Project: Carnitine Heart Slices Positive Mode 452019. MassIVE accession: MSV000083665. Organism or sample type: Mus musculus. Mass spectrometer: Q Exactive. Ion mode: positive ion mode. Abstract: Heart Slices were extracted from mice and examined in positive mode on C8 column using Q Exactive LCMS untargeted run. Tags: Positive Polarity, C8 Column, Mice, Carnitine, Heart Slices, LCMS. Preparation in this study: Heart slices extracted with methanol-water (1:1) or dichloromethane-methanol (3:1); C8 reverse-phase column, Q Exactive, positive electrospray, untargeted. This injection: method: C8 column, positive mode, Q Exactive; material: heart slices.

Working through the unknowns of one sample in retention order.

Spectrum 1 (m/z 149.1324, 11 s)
strong (>30%): 65.0392 [C5H5+ loss of C6H12] 79.0548 [C6H7+ loss of C5H10] 81.0704 [C6H9+ loss of C5H8] 93.0703 [C7H9+ loss of C4H8] 105.0701 [C8H9+ loss of C3H8] 121.0285
medium (5-30%): 67.0549 [C5H7+ loss of C6H10] 81.0339 91.0546 [C7H7+ loss of C4H10] 93.0338 95.0496 95.0859 [C7H11+ loss of C4H6] 107.0857 [C8H11+ loss of C3H6] 120.0445 121.0396 122.0319 130.0294 149.1326 [C11H17+ (precursor)]
Composition C11H17+; not identified further. Estimated probability 1.00.

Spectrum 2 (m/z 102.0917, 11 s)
strong (>30%): 87.0683 102.0917 [C5H12NO+ (precursor)]
medium (5-30%): 55.0550 [C4H7+ loss of CH5NO] 72.0450 [C3H6NO+ loss of C2H6]
weak (<5%): 59.0498 [C3H7O+ loss of C2H5N] 83.0497 88.0716
Best ion formula, uncertain: C5H12NO+. Estimated probability 0.80.

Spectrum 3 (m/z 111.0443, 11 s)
strong (>30%): 55.0550 [C4H7+ loss of C2O2] 67.0549 [C5H7+ loss of CO2] 69.0341 [C4H5O+ loss of C2H2O] 81.0704 109.1015
medium (5-30%): 53.0394 [C4H5+ loss of C2H2O2] 55.0186 [C3H3O+ loss of C3H4O] 65.0392 [C5H5+ loss of CH2O2] 68.0582 69.0705 71.0498 79.0548 83.0497 [C5H7O+ loss of CO] 84.0449 91.0546 93.0703 95.0494 111.0444 [C6H7O2+ (precursor)]
Ion C6H7O2+, likely [M+H]+ of C6H6O2; structure open. Estimated probability 0.85.
Candidates for C6H6O2 [M+H]+, with the chance of each: 0.16 Hydroquinone, Oc1ccc(O)cc1; 0.05 Catechol, Oc1ccccc1O; 0.04 Resorcinol, Oc1cccc(O)c1; 0.75 none of these

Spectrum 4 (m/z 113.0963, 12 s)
strong (>30%): 67.0549 [C5H7+ loss of C2H6O] 69.0341 [C4H5O+ loss of C3H8] 69.0705 [C5H9+ loss of C2H4O] 71.0497 [C4H7O+ loss of C3H6] 79.0548 [C6H7+ loss of CH6O]
medium (5-30%): 55.0186 [C3H3O+ loss of C4H10] 55.0550 [C4H7+ loss of C3H6O] 57.0342 [C3H5O+ loss of C4H8] 68.0501 70.0657 84.0448 86.0605 93.0703 95.0495 95.0859 [C7H11+ loss of H2O] 96.0812 97.0652 [C6H9O+ loss of CH4] 111.0806
Ion C7H13O+, likely [M+H]+ of C7H12O; structure open. Estimated probability 0.88.

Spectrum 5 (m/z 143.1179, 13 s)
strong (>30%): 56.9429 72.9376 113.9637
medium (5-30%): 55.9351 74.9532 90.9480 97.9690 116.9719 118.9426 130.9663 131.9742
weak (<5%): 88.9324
Reads as inorganic or metal-containing ion. Estimated probability 0.80.

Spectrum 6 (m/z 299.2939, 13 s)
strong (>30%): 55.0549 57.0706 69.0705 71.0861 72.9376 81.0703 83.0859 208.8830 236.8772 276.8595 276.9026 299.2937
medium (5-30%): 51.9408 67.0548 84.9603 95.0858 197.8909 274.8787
Ion C19H39O2+, likely [M+H]+ of C19H38O2; structure open. Much of the strong signal is not assigned to this ion.

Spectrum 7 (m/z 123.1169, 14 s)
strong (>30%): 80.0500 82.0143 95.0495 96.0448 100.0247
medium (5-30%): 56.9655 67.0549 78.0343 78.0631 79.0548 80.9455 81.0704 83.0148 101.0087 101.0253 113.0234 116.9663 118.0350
Composition C9H15+; not identified further. This scan alone may not settle the call.

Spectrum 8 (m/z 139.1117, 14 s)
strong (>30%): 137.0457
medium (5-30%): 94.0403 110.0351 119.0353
Best ion formula, uncertain: C9H15O+. This scan alone may not settle the call. Much of the strong signal is not assigned to this ion.

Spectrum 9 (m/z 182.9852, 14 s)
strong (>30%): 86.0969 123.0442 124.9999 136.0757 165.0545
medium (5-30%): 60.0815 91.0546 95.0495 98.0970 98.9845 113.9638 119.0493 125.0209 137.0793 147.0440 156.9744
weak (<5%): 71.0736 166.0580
Reads as iron adduct ion (FeC5H7N2O2+). This scan alone may not settle the call. Estimated probability 0.91.

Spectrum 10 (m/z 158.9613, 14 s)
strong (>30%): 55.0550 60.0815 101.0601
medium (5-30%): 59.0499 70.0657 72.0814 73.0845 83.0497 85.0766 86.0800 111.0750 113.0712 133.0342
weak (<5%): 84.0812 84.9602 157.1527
Reads as inorganic or metal-containing ion. This scan alone may not settle the call. Estimated probability 0.78.

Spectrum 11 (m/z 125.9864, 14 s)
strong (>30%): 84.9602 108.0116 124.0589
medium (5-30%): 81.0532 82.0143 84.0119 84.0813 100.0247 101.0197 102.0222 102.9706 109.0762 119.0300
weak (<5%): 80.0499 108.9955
No formula scored well. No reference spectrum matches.

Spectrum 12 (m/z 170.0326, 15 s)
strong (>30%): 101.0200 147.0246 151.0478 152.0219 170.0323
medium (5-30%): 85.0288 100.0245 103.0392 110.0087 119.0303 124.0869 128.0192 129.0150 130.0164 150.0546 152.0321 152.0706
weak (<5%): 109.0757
Best ion formula, uncertain: C4H9KN3O2+. This ion alone may not settle the call. Much of the strong signal is not assigned to this ion.

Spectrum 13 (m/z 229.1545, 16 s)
strong (>30%): 229.1544 [C11H21N2O3+ (precursor)]
medium (5-30%): 60.0815 [C3H10N+] 70.0657 [C4H8N+] 142.0862 [C7H12NO2+ loss of C4H9NO]
weak (<5%): 58.0659 [C3H8N+] 112.0507 114.0549 [C5H8NO2+] 114.0915 [C6H12NO+] 124.0757 [C7H10NO+] 126.0914 [C7H12NO+] 143.0898 170.0815 [C8H12NO3+ loss of C3H9N]
[M]+ of C11H21N2O3; best candidate, uncertain: Tmap, CC(C(=O)N1CCCC1C(=O)[O-])[N+](C)(C)C. Likely class: Carboxylic acids and derivatives. Estimated probability 0.70.
Candidates for C11H20N2O3 [M]+, with the chance of each: 0.70 Tmap, CC(C(=O)N1CCCC1C(=O)[O-])[N+](C)(C)C; 0.30 none of these

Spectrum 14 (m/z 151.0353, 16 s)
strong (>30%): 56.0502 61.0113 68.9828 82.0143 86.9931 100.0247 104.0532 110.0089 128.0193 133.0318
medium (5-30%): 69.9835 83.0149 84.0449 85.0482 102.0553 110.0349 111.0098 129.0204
Small ions: 84.0449 C4H6NO+. No formula scored well. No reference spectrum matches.

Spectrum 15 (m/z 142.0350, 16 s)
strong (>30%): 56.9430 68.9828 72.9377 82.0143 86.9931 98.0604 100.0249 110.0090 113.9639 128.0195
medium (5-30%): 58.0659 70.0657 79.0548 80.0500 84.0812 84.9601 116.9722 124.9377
Reads as inorganic or metal-containing ion. This scan alone may not settle the call. Estimated probability 0.78.

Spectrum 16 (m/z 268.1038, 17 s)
strong (>30%): 136.0618 [C5H6N5+] 137.0458 [C5H5N4O+]
medium (5-30%): 268.1035 [C10H14N5O4+ (precursor)]
weak (<5%): 84.0813 [C5H10N+] 137.0661
[M+H]+ of C10H13N5O4; best candidate, uncertain: Adenosine, Nc1ncnc2c1ncn2C1OC(CO)C(O)C1O. Likely class: Purine nucleosides. Estimated probability 0.70.
Candidates for C10H13N5O4 [M+H]+, with the chance of each: 0.70 Adenosine, Nc1ncnc2c1ncn2C1OC(CO)C(O)C1O; 0.30 none of these

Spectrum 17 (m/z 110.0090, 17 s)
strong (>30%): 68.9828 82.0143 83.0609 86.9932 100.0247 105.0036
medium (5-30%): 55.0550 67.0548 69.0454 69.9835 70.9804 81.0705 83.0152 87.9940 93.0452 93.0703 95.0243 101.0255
Reads as magnesium adduct ion (MgC3H4NO2+). Estimated probability 0.88.

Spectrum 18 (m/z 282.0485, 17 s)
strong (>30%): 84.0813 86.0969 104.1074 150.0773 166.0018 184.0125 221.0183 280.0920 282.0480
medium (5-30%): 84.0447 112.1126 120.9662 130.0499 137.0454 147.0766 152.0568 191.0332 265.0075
Small ions: 147.0766 C5H11N2O3+, 130.0499 C5H8NO3+, 84.0447 C4H6NO+. Often a marker: 84.0447 (glutamate or glutamine fragment); isomers are possible. No formula scored well. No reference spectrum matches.

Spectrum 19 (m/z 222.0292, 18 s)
strong (>30%): 104.1073 [C5H14NO+ choline]
medium (5-30%): 70.0657 [C4H8N+] 86.0969 [C5H12N+] 105.1106 162.9555 [C2H5KO4P+ loss of C3H9N] 166.0018 170.9902 181.9793 184.0125 189.0181 195.9361 197.9519 198.9830 222.0292 [C5H14KNO4P+ (precursor)]
weak (<5%): 139.1229 199.9520 207.0284
[M+K]+ of C5H14NO4P, probably Phosphocholine, C[N+](C)(C)CCOP(=O)([O-])O. Estimated probability 0.76.
Candidates for C5H14NO4P [M+K]+, with the chance of each: 0.76 Phosphocholine, C[N+](C)(C)CCOP(=O)([O-])O; 0.24 none of these

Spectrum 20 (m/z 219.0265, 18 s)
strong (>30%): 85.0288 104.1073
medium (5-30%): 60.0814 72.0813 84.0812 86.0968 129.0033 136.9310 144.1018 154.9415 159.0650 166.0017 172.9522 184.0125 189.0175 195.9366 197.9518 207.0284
Small ions: 85.0288 C4H5O2+. Often a marker: 85.0288 (the acylcarnitine marker); isomers are possible. No formula scored well. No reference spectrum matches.

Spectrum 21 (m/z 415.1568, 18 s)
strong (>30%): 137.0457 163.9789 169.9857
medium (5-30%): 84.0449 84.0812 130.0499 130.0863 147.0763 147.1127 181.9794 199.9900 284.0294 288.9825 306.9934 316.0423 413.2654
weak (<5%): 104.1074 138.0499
Small ions: 147.1127 C6H15N2O2+, 147.0763 C5H11N2O3+, 130.0499 C5H8NO3+, 84.0812 C5H10N+, 84.0449 C4H6NO+. Often a marker: 84.0812 (lysine or pipecolate immonium), 84.0449 (glutamate or glutamine fragment); isomers are possible. No formula scored well. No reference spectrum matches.

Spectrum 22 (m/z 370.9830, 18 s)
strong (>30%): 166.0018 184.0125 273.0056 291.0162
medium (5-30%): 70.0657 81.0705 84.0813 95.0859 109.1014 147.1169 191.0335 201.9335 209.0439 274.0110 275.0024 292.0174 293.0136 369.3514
Small ions: 147.1169 C11H15+, 109.1014 C8H13+, 95.0859 C7H11+, 84.0813 C5H10N+, 81.0705 C6H9+, 70.0657 C4H8N+. Formula candidates: C14H9Cl2N2O6+ (score 0.14, explains 62%). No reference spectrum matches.

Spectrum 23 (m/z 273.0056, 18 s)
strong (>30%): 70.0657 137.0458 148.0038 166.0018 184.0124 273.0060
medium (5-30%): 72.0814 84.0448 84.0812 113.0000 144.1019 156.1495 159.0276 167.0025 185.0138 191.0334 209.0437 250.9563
Small ions: 72.0814 C4H10N+, 70.0657 C4H8N+. Often a marker: 70.0657 (proline immonium); isomers are possible. No formula scored well. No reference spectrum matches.

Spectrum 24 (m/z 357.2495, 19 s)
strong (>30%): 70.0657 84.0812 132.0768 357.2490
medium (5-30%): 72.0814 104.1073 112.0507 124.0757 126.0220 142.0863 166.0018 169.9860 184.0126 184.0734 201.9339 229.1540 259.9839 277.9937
Small ions: 112.0507 C4H6N3O+, 104.1073 C5H14NO+, 84.0812 C5H10N+, 72.0814 C4H10N+, 70.0657 C4H8N+. Often a marker: 104.1073 (choline), 84.0812 (lysine or pipecolate immonium), 70.0657 (proline immonium); isomers are possible. Formula candidates: C17H33N4O4+ (score 0.18, explains 70%). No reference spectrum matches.

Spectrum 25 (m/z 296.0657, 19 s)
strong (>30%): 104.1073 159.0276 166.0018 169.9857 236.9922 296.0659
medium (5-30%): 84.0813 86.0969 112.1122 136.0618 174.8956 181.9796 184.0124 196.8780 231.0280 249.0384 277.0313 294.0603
[M+K]+ of C8H20NO6P, probably Glycero-3-phosphocholine, C[N+](C)(C)CCOP(=O)([O-])OCC(O)CO.
